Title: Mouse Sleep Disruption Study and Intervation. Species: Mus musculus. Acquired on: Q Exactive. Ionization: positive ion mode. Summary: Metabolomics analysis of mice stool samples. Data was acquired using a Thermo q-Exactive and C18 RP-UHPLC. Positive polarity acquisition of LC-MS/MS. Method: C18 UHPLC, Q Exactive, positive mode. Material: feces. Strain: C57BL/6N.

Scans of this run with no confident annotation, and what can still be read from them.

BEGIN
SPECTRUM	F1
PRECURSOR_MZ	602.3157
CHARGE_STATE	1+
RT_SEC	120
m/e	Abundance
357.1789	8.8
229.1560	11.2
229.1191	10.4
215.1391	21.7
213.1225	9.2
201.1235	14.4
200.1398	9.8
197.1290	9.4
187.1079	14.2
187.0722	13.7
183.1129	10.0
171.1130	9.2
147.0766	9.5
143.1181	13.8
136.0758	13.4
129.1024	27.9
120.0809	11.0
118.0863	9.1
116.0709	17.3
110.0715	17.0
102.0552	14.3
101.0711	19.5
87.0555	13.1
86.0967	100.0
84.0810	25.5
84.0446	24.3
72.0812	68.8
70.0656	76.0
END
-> Small ions: 147.0766 C5H11N2O3+, 143.1181 C7H15N2O+, 136.0758 C8H10NO+, 118.0863 C5H12NO2+, 116.0709 C5H10NO2+, 102.0552 C4H8NO2+, 101.0711 C4H9N2O+, 87.0555 C3H7N2O+, 86.0967 C5H12N+, 84.0810 C5H10N+, 84.0446 C4H6NO+, 72.0812 C4H10N+, 70.0656 C4H8N+.

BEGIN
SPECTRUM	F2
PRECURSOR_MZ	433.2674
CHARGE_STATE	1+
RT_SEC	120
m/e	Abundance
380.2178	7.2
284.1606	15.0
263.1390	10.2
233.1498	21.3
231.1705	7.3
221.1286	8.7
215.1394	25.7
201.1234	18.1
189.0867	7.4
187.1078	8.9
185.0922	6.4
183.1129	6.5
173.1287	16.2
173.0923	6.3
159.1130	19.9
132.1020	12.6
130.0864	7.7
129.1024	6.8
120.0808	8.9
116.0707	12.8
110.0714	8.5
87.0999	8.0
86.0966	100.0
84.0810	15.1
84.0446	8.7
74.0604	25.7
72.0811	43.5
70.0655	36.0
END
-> Likely formula C19H36N4O7 ([M+H]+, ion C19H37N4O7+).
Fragment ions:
380.2178 C19H30N3O5+
284.1606 C13H22N3O4+
233.1498 C10H21N2O4+
231.1705 C11H23N2O3+
221.1286 C12H17N2O2+
215.1394 C10H19N2O3+
201.1234 C9H17N2O3+
189.0867 C7H13N2O4+
187.1078 C8H15N2O3+
185.0922 C8H13N2O3+
183.1129 C9H15N2O2+
173.1287 C8H17N2O2+
173.0923 C7H13N2O3+
159.1130 C7H15N2O2+
132.1020 C6H14NO2+
130.0864 C6H12NO2+
116.0707 C5H10NO2+
110.0714 C5H8N3+
86.0966 C5H12N+
84.0810 C5H10N+
84.0446 C4H6NO+
74.0604 C3H8NO+
72.0811 C4H10N+
70.0655 C4H8N+

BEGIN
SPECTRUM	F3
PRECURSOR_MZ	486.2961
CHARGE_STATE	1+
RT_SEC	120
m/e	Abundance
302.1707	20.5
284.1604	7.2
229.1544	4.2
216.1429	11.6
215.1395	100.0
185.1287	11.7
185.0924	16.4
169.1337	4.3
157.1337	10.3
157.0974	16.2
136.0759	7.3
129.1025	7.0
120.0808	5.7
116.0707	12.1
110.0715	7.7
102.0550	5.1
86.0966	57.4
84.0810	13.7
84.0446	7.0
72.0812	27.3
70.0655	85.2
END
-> Small ions: 157.1337 C8H17N2O+, 157.0974 C7H13N2O2+, 136.0759 C8H10NO+, 116.0707 C5H10NO2+, 102.0550 C4H8NO2+, 86.0966 C5H12N+, 84.0810 C5H10N+, 84.0446 C4H6NO+, 72.0812 C4H10N+, 70.0655 C4H8N+. Tentative formulas, best first: C27H40N3O5+ (96% of fragment height).

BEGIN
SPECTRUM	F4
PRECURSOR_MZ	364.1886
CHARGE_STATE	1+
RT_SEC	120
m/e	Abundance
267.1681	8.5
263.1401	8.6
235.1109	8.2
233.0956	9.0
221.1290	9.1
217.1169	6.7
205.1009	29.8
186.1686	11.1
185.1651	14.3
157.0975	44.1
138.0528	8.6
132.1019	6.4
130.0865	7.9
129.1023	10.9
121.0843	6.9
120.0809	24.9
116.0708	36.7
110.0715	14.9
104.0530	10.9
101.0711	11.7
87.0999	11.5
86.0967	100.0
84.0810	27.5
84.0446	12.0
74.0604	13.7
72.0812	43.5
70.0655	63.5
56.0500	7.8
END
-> Tentative composition C18H26N3O5+. This scan alone may not settle the call.
Fragment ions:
263.1401 C14H19N2O3+
233.0956 C17H13O+
221.1290 C12H17N2O2+
205.1009 C16H13+
185.1651 C10H21N2O+
157.0975 C7H13N2O2+
132.1019 C6H14NO2+
130.0865 C6H12NO2+
116.0708 C5H10NO2+
110.0715 C5H8N3+
101.0711 C4H9N2O+
86.0967 C5H12N+
84.0810 C5H10N+
84.0446 C4H6NO+
74.0604 C3H8NO+
72.0812 C4H10N+
70.0655 C4H8N+
56.0500 C3H6N+
Possible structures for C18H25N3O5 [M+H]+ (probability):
Thr-Pro-Phe, CC(O)C(N)C(=O)N1CCCC1C(=O)NC(Cc1ccccc1)C(=O)O 39%
something else 61%

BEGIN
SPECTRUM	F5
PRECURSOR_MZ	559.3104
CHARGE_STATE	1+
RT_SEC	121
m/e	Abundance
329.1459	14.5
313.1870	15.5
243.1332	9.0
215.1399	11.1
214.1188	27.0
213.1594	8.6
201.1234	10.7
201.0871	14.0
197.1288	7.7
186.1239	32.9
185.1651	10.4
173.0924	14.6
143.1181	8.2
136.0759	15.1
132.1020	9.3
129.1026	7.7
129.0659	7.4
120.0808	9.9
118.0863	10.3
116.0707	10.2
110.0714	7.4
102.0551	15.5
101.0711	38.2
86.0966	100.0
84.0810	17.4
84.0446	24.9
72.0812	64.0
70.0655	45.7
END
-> Tentative composition C24H43N6O9+. This scan alone may not settle the call.
Fragment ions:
329.1459 C13H21N4O6+
215.1399 C10H19N2O3+
214.1188 C9H16N3O3+
213.1594 C11H21N2O2+
201.1234 C9H17N2O3+
201.0871 C8H13N2O4+
197.1288 C10H17N2O2+
186.1239 C8H16N3O2+
185.1651 C10H21N2O+
173.0924 C7H13N2O3+
143.1181 C7H15N2O+
136.0759 C8H10NO+
132.1020 C6H14NO2+
129.0659 C5H9N2O2+
118.0863 C5H12NO2+
116.0707 C5H10NO2+
110.0714 C5H8N3+
102.0551 C4H8NO2+
101.0711 C4H9N2O+
86.0966 C5H12N+
84.0810 C5H10N+
84.0446 C4H6NO+
72.0812 C4H10N+
70.0655 C4H8N+

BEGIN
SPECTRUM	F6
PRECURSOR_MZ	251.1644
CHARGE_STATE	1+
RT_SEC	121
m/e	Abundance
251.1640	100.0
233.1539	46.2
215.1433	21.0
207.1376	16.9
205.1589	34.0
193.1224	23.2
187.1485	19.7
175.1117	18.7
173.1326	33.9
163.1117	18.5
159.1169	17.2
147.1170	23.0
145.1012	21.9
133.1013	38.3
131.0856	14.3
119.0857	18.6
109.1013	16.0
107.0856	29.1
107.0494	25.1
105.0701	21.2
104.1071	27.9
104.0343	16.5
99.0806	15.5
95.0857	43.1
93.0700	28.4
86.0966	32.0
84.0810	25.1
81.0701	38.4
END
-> Losses from the precursor: H2O to 233.1539, 2 H2O to 215.1433, CH2O2 to 205.1589, CH2O2 + H2O to 187.1485. Small ions: 173.1326 C13H17+, 159.1169 C12H15+, 147.1170 C11H15+, 145.1012 C11H13+, 133.1013 C10H13+, 131.0856 C10H11+, 119.0857 C9H11+, 109.1013 C8H13+, 107.0856 C8H11+, 107.0494 C7H7O+, 105.0701 C8H9+, 104.1071 C5H14NO+, 99.0806 C6H11O+, 95.0857 C7H11+, 93.0700 C7H9+, 86.0966 C5H12N+, 84.0810 C5H10N+, 81.0701 C6H9+.

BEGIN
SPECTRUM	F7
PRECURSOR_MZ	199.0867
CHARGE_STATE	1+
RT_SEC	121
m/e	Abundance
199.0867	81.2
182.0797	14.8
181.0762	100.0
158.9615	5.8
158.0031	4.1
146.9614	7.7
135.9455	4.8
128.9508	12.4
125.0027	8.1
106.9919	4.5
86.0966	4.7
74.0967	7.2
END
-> Likely formula C12H10N2O ([M+H]+, ion C12H11N2O+).
Fragment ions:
199.0867 C12H11N2O+ (precursor)
181.0762 C12H9N2+
Possible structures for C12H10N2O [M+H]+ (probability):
OCc1nccc2c1[nH]c1ccccc12 7%
9H-pyrido[3,4-b]indol-3-ylmethanol, OCc1cc2c(cn1)[nH]c1ccccc12 4%
something else 89%

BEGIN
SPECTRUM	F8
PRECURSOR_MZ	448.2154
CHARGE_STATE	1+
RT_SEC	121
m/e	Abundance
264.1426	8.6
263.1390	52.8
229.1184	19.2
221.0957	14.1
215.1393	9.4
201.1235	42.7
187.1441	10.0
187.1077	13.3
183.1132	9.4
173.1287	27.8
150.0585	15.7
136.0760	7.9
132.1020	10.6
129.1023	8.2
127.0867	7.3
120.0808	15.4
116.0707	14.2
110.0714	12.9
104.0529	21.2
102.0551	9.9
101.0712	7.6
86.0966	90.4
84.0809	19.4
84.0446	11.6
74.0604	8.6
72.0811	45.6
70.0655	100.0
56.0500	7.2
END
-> Small ions: 136.0760 C8H10NO+, 116.0707 C5H10NO2+, 110.0714 C5H8N3+, 102.0551 C4H8NO2+, 101.0712 C4H9N2O+, 86.0966 C5H12N+, 84.0809 C5H10N+, 84.0446 C4H6NO+, 74.0604 C3H8NO+, 72.0811 C4H10N+, 70.0655 C4H8N+, 56.0500 C3H6N+.
